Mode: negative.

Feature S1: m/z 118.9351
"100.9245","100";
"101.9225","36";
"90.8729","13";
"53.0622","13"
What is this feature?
Likely inorganic or metal-containing ion. Estimated probability 0.80. The spectrum may be mixed. RT 17.2 min. CE 21.5.

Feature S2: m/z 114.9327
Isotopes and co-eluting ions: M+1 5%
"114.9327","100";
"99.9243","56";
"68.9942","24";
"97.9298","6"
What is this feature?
Likely inorganic or metal-containing ion. This scan alone may not settle the call. Estimated probability 0.78. RT 17.2 min. CE 21.5.

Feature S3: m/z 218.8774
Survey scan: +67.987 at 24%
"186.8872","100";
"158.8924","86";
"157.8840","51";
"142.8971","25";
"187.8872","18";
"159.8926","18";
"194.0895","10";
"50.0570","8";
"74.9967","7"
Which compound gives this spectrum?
Likely inorganic or metal-containing ion. Estimated probability 0.80. RT 17.2 min. CE 21.5.

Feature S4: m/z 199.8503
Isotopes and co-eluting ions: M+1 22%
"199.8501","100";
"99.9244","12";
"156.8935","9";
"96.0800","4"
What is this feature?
Likely inorganic or metal-containing ion. This scan alone may not settle the call. Estimated probability 0.78. RT 17.2 min. CE 21.5.

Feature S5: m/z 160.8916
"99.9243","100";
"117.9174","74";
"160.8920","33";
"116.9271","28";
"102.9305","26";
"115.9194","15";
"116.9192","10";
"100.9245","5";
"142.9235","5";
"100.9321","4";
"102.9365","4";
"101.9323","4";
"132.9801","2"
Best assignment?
Likely inorganic or metal-containing ion. Estimated probability 0.80. The spectrum may be mixed. RT 17.2 min. CE 21.5.

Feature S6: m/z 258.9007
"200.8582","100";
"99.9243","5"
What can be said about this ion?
Likely inorganic or metal-containing ion. This scan alone may not settle the call. Estimated probability 0.78. RT 17.2 min. CE 21.5.

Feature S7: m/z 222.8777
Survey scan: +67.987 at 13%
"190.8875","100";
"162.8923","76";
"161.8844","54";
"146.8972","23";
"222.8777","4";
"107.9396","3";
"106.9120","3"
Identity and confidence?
Likely inorganic or metal-containing ion. Estimated probability 0.80. RT 17.3 min. CE 21.5.

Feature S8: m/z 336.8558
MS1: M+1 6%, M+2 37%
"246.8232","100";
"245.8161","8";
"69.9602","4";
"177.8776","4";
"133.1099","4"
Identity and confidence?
Likely inorganic or metal-containing ion. Estimated probability 0.65. RT 17.3 min. CE 21.5.

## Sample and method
Organism or sample type: Solanum lycopersicum
Acquired on: Thermo Q Exactive Plus Orbitrap
Preparation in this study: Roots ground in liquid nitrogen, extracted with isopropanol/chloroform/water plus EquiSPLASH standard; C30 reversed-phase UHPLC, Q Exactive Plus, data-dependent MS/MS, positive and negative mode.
Run details: strain: Moneymaker; method: C30 reversed phase, negative mode; material: roots; treatment: control (no waterlogging); extract: isopropanol/chloroform/methanol lipid extraction
Data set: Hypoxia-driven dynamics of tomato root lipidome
